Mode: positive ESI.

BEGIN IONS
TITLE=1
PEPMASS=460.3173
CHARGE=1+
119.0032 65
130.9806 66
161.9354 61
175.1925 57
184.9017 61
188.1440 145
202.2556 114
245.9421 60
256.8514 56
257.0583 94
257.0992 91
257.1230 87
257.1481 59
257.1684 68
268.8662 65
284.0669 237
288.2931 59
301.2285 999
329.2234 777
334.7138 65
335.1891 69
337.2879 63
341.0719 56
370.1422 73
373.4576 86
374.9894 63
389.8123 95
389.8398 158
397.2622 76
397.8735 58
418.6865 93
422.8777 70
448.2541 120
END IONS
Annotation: Ion formula probably C26H42N3O4+. This scan alone may not settle the call. tR 1226 s.
Assigned peaks: 188.1440 C13H18N+ | 301.2285 C19H29N2O+ | 329.2234 C20H29N2O2+

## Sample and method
Organism listed for the study: Actinobacteria
Study: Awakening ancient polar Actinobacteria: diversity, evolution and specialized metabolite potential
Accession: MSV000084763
